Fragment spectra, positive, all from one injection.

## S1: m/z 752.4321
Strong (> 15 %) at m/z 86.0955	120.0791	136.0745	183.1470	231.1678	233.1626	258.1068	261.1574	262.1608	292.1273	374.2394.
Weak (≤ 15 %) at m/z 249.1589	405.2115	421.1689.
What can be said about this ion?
Small ions: 86.0955 C5H12N+. Retention 4.8 min.

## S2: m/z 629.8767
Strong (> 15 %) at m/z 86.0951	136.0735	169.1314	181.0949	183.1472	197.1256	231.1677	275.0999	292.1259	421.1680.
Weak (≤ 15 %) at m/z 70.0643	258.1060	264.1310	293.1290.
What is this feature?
Small ions: 86.0951 C5H12N+, 70.0643 C4H8N+. Retention 4.4 min.

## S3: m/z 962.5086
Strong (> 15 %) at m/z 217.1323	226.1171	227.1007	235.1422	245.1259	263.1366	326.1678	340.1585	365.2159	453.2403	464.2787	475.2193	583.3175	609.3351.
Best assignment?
No annotation. Retention 4.9 min.

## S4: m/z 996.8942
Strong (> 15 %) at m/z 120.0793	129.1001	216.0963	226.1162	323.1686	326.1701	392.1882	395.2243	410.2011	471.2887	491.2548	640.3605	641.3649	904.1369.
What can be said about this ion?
Unassigned. Retention 5.3 min.

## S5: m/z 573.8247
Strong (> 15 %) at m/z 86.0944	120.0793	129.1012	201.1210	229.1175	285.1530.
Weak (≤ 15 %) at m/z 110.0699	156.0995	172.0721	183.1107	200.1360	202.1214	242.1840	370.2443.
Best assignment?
Small ions: 86.0944 C5H12N+. Retention 4.5 min.

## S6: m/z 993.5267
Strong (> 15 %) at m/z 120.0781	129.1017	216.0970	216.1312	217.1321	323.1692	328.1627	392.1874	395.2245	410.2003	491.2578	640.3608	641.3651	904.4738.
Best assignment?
No confident match or formula. Retention 5.1 min.

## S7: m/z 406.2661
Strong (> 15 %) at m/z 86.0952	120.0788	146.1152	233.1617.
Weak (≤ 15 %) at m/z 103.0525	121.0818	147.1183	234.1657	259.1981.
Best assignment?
Ion C22H36N3O4+, likely [M+H]+ of C22H35N3O4; structure open. Likely class: Polypeptides. A better scan would help confirm this. Retention 4.4 min.
Annotated peaks: m/z 259.1981 C13H27N2O3+ loss of C9H9NO; m/z 233.1617 C14H21N2O+ loss of C8H15NO3; m/z 146.1152 C7H16NO2+; m/z 86.0952 C5H12N+

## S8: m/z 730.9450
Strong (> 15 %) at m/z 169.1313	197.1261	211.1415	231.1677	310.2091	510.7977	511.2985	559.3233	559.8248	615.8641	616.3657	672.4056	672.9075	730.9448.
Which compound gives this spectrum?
No confident match or formula. Retention 4.3 min.

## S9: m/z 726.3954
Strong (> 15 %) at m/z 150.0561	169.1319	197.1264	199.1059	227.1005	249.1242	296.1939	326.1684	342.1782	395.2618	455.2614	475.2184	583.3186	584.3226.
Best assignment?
Unknown. Retention 4.4 min.

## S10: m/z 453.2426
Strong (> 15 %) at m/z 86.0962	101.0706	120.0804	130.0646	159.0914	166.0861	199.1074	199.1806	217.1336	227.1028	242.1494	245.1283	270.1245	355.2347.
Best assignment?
Small ions: 130.0646 C9H8N+, 101.0706 C4H9N2O+, 86.0962 C5H12N+. Retention 4.1 min.

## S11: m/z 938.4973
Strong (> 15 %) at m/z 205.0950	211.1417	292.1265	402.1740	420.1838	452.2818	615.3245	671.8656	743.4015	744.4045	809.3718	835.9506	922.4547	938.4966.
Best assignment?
Not annotated. Retention 4.6 min.

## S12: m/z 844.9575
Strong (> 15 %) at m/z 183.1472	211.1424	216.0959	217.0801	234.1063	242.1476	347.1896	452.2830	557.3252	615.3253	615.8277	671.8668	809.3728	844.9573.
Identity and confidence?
Unassigned. Retention 4.2 min.

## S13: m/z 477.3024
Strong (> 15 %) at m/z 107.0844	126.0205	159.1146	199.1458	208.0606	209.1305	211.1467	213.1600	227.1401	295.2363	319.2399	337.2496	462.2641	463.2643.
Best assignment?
Ion C25H41N4O5+, likely [M+H]+ of C25H40N4O5; structure open. Likely class: Polypeptides. A better scan would help confirm this. Retention 4.4 min.
Annotated peaks: m/z 227.1401 C16H19O+; m/z 211.1467 C16H19+; m/z 209.1305 C16H17+; m/z 208.0606 C10H10NO4+; m/z 199.1458 C15H19+; m/z 159.1146 C12H15+; m/z 107.0844 C8H11+
Chance of each structure for C25H40N4O5 [M+H]+: COC(=O)C(CC(C)C)NC(=O)C(CC(C)C)NC(=O)C(Cc1ccccc1)NC(=O)C(C)N (in silico), p=0.18; something else, p=0.82

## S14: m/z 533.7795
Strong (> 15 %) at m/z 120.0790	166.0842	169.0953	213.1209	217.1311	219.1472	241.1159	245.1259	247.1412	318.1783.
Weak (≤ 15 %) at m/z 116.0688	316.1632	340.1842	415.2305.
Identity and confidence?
Small ions: 116.0688 C5H10NO2+. Retention 4.6 min.

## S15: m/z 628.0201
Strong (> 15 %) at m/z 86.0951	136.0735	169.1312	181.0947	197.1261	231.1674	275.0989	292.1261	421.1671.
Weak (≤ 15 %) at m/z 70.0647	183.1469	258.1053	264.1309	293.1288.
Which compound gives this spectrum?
Small ions: 86.0951 C5H12N+, 70.0647 C4H8N+. Retention 4.3 min.

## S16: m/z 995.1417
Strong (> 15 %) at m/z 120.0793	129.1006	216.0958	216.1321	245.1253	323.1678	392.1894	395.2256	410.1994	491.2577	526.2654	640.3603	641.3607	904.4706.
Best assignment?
No confident match or formula. Retention 5.2 min.

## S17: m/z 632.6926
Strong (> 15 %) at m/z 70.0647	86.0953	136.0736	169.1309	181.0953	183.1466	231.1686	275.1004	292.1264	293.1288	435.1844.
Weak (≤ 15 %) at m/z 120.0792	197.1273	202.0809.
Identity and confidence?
Small ions: 86.0953 C5H12N+, 70.0647 C4H8N+. Retention 4.5 min.

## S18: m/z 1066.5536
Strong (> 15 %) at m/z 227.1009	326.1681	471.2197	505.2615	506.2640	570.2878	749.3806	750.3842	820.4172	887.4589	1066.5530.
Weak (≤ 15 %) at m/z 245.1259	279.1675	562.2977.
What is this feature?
Ion C56H76N9O12+, likely [M+H]+ of C56H75N9O12; structure open. Likely class: Carboxylic acids and derivatives. Retention 4.7 min.
Chance of each structure for C56H75N9O12 [M+H]+: COC(=O)C(Cc1ccccc1)NC(=O)C(NC(=O)C(CCC(=O)O)NC(=O)C1CCCN1C(=O)C(Cc1ccccc1)NC(=O)C1CCCN1C(=O)C(C)NC(=O)C(NC(=O)C(N)Cc1ccccc1)C(C)C)C(C)C (in silico), p=0.15; something else, p=0.85

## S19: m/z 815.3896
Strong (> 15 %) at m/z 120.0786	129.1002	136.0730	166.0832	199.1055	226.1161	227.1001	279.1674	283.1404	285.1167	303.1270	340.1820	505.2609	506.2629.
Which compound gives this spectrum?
Tentatively CC(C)CC(NC(=O)C(CCC(=O)O)NC(=O)C1CCCN1C(=O)C(Cc1ccc(O)cc1)NC(=O)C(N)Cc1ccccc1)C(=O)NC(Cc1ccccc1)C(=O)O or a related isomer (C43H54N6O10, [M+H]+). Retention 4.2 min.
Annotated peaks: m/z 226.1161 C10H16N3O3+; m/z 199.1055 C9H15N2O3+
Chance of each structure for C43H54N6O10 [M+H]+: CC(C)CC(NC(=O)C(CCC(=O)O)NC(=O)C1CCCN1C(=O)C(Cc1ccc(O)cc1)NC(=O)C(N)Cc1ccccc1)C(=O)NC(Cc1ccccc1)C(=O)O, p=0.36; something else, p=0.64

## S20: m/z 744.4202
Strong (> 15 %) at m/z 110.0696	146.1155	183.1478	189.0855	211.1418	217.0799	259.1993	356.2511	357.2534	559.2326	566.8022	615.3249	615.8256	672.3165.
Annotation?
Not annotated. Retention 4.7 min.

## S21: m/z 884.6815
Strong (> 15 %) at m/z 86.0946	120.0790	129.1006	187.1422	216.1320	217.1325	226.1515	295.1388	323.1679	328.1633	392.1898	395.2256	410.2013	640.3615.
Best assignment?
Small ions: 86.0946 C5H12N+. Retention 5.2 min.

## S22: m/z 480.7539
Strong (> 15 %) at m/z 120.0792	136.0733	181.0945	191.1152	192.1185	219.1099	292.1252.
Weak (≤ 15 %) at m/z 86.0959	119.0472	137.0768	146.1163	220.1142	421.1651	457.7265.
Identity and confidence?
Small ions: 86.0959 C5H12N+. Retention 4.4 min.

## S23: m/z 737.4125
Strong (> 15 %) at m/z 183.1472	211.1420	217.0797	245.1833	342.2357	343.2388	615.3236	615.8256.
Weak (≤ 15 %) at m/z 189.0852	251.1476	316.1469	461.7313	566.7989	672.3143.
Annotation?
Unassigned. Retention 4.4 min.

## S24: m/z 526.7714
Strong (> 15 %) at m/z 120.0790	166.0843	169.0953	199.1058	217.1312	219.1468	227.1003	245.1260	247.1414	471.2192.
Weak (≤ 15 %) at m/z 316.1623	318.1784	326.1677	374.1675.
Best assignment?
Unassigned. Retention 4.4 min.

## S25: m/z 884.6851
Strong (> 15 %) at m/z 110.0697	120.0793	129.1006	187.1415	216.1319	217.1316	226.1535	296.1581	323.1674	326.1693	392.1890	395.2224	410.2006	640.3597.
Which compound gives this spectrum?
No annotation. Retention 5.3 min.

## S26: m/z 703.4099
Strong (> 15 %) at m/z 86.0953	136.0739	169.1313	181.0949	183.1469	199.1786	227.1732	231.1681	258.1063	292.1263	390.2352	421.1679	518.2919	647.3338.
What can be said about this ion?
Small ions: 86.0953 C5H12N+. Retention 4.6 min.

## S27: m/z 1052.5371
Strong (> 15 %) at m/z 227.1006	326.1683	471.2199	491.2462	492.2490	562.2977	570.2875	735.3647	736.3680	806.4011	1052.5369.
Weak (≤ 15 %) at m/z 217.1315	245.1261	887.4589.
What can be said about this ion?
Tentatively CC(NC(=O)C(NC(=O)C(N)Cc1ccccc1)C(C)C)C(=O)N1CCCC1C(=O)NC(Cc1ccccc1)C(=O)N1CCCC1C(=O)NC(CCC(=O)O)C(=O)NC(C(=O)NC(Cc1ccccc1)C(=O)O)C(C)C or a related isomer (C55H73N9O12, [M+H]+). Likely class: Carboxylic acids and derivatives. Retention 4.4 min.
Annotated peaks: m/z 1052.5369 C55H74N9O12+ precursor; m/z 217.1315 C13H17N2O+
Chance of each structure for C55H73N9O12 [M+H]+: CC(NC(=O)C(NC(=O)C(N)Cc1ccccc1)C(C)C)C(=O)N1CCCC1C(=O)NC(Cc1ccccc1)C(=O)N1CCCC1C(=O)NC(CCC(=O)O)C(=O)NC(C(=O)NC(Cc1ccccc1)C(=O)O)C(C)C, p=0.67; something else, p=0.33

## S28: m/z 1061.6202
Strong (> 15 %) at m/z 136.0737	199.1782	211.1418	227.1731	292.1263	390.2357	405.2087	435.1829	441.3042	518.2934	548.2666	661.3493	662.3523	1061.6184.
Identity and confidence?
No annotation. Retention 4.7 min.

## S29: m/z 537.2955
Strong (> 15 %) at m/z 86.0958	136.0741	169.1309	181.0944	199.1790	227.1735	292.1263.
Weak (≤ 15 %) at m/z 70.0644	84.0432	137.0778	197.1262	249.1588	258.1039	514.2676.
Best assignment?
Small ions: 86.0958 C5H12N+, 70.0644 C4H8N+. Retention 4.6 min.

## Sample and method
Sample origin: Mus musculus
Instrument: impact
Sample: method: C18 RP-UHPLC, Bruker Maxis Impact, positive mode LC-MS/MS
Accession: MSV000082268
